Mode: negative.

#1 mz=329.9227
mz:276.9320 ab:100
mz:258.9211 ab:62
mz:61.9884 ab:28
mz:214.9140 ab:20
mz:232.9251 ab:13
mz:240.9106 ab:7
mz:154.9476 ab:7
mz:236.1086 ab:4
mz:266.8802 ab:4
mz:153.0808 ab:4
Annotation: Likely inorganic or metal-containing ion. Estimated probability 0.80. RT 629 s. Energy setting: 77.

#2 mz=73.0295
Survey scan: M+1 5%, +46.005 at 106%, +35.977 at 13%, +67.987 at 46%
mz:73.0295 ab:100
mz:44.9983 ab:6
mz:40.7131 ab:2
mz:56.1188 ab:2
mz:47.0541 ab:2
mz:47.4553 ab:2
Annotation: Mass differences fit C2H4 to 44.9983. The ion is C3H5O2-. RT 629 s. Energy setting: 77.

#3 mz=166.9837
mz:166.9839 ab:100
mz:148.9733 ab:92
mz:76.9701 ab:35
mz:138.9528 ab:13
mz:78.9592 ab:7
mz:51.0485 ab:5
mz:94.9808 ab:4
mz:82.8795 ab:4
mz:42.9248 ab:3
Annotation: Likely inorganic or metal-containing ion. Estimated probability 0.80. RT 630 s. Energy setting: 77.

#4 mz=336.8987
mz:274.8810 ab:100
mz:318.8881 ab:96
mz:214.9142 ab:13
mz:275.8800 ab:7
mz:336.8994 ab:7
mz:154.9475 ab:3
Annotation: Likely inorganic or metal-containing ion. Estimated probability 0.80. RT 632 s. Energy setting: 77.

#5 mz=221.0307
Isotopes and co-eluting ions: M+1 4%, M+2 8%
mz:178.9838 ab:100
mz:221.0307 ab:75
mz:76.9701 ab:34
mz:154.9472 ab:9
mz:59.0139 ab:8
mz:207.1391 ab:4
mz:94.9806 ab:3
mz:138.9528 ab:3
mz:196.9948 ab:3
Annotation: Likely inorganic or metal-containing ion. Estimated probability 0.80. RT 632 s. Energy setting: 77.

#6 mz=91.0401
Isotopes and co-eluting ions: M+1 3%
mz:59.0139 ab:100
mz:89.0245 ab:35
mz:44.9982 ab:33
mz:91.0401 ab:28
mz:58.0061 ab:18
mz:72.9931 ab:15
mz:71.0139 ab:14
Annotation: Mass differences fit CH4O to 59.0139, C2H6O to 44.9982. Tentatively Glycerol, OCC(O)CO (C3H8O3, [M-H]-). Class: Organooxygen compounds. Estimated probability 0.67. RT 632 s. Energy setting: 77.
Candidates for C3H8O3 [M-H]-, with the chance of each: Glycerol, OCC(O)CO, p=67%; other, p=33%

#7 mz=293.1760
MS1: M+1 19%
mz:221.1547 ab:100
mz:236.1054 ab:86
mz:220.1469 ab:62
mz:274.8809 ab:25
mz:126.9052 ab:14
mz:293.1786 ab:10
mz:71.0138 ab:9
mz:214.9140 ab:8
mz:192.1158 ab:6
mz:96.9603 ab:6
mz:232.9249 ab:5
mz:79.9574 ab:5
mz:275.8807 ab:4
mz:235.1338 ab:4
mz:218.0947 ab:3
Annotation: Peaks explained: 221.1547 C14H21O2-, 71.0138 C3H3O2-. Tentatively CC(C)(C)C1=CC(O)(CCC(=O)O)C=C(C(C)(C)C)C1=O or a related isomer (C17H26O4, [M-H]-). Estimated probability 0.51. RT 645 s. Energy setting: 77.
Candidates for C17H26O4 [M-H]-, with the chance of each: CC(C)(C)C1=CC(O)(CCC(=O)O)C=C(C(C)(C)C)C1=O, p=34%; 2-(3,5-ditert-butyl-4-hydroxyphenoxy)propanoic acid, CC(Oc1cc(C(C)(C)C)c(O)c(C(C)(C)C)c1)C(=O)O, p=10%; other, p=56%

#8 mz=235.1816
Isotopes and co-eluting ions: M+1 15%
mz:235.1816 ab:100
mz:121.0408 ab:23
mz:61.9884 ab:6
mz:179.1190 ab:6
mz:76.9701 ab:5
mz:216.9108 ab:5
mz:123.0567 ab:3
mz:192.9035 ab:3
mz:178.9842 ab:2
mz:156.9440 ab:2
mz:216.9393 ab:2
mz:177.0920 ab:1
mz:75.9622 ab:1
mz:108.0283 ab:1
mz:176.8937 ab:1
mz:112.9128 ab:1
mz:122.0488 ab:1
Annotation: Mass differences fit C4H8 to 179.1190. Candidate ion formulas, none certain: C14H23N2O-, score 0.55. If C14H23N2O-: fragment formulas: 179.1190 C10H15N2O-, 123.0567 C6H7N2O-, 121.0408 C6H5N2O-. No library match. RT 647 s. Energy setting: 77.

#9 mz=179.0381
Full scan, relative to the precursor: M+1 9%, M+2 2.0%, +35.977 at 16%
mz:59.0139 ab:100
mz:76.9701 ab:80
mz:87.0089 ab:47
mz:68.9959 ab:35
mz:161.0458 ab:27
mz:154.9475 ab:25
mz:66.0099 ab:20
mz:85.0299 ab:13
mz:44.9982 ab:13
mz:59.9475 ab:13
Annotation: Candidate ion formulas, none certain: C6H11O4S-, score 0.83. If right, neutral C6H12O4S, [M-H]-. If C6H11O4S-: fragments: 87.0089 C3H3O3-, 85.0299 C4H5O2-, 76.9701 CHO2S-, 59.0139 C2H3O2-. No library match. RT 647 s. Energy setting: 77.

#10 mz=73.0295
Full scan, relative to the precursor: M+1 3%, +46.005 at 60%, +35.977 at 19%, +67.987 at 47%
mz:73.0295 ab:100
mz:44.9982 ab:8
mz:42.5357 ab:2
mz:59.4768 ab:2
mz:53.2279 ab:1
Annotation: Mass differences fit C2H4 to 44.9982. The ion is C3H5O2-. This scan alone may not settle the call. Estimated probability 0.98. RT 647 s. Energy setting: 77.
Candidates for C3H6O2 [M-H]-, with the chance of each: propionate, CCC(=O)O, p=9%; Hydroxyacetone, CC(=O)CO, p=4%; other, p=87%

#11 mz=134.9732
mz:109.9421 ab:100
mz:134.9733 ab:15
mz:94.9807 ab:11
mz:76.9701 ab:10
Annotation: Likely inorganic or metal-containing ion. Estimated probability 0.80. RT 647 s. Energy setting: 77.

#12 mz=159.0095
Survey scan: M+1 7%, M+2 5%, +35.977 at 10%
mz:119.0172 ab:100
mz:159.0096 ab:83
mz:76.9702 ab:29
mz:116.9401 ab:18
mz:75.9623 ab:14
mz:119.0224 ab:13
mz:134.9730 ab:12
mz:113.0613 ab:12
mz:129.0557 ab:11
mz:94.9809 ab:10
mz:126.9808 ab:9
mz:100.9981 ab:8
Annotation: Formula: undetermined. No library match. RT 649 s. Energy setting: 77.

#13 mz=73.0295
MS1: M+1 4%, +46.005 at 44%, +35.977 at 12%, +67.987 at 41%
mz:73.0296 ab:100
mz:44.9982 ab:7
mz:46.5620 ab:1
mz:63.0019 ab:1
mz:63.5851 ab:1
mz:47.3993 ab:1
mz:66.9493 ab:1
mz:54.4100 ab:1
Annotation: Mass differences fit C2H4 to 44.9982. The ion is C3H5O2-. Estimated probability 1.00. RT 652 s. Energy setting: 77.
Candidates for C3H6O2 [M-H]-, with the chance of each: propionate, CCC(=O)O, p=10%; Hydroxyacetone, CC(=O)CO, p=4%; Methyl acetate, COC(C)=O, p=3%; other, p=83%

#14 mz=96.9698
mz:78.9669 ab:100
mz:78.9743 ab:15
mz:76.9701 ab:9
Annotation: Likely inorganic or metal-containing ion. Estimated probability 0.80. The spectrum may be mixed. RT 655 s. Energy setting: 77.

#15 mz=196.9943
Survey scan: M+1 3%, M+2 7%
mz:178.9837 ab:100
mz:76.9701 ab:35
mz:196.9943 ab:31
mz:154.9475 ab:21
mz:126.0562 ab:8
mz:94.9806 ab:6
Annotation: Likely inorganic or metal-containing ion. Estimated probability 0.80. RT 656 s. Energy setting: 77.

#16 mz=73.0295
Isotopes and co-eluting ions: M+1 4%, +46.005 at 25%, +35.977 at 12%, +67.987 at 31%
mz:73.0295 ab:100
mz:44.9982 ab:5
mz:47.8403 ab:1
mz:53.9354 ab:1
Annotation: Mass differences fit C2H4 to 44.9982. The ion is C3H5O2-. Estimated probability 1.00. RT 657 s. Energy setting: 77.
Candidates for C3H6O2 [M-H]-, with the chance of each: propionate, CCC(=O)O, p=10%; Hydroxyacetone, CC(=O)CO, p=4%; other, p=86%

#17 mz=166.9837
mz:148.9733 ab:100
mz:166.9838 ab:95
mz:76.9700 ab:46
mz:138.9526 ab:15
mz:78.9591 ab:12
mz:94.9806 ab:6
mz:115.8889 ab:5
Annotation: Likely inorganic or metal-containing ion. Estimated probability 0.80. RT 658 s. Energy setting: 77.

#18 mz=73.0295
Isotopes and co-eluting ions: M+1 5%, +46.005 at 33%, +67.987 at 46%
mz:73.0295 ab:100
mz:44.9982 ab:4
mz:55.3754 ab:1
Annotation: Mass differences fit C2H4 to 44.9982. The ion is C3H5O2-. This scan alone may not settle the call. Estimated probability 0.98. RT 662 s. Energy setting: 77.
Candidates for C3H6O2 [M-H]-, with the chance of each: propionate, CCC(=O)O, p=9%; Hydroxyacetone, CC(=O)CO, p=5%; Methyl acetate, COC(C)=O, p=3%; other, p=83%

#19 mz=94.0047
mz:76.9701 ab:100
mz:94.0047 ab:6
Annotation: Likely inorganic or metal-containing ion. Estimated probability 0.80. RT 663 s. Energy setting: 77.

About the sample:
Organism or sample type: Mus musculus
Instrument: Thermo orbitrap exploris 240
Study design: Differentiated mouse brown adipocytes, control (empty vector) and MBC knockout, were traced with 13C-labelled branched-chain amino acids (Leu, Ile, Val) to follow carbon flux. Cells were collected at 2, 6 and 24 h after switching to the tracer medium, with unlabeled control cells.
Sample metadata: time: 24 h; material: differentiated brown adipocytes; genotype: MBC knockout; treatment: 13C-labelled BCAA (Leu, Ile, Val) tracer; Cell
Project: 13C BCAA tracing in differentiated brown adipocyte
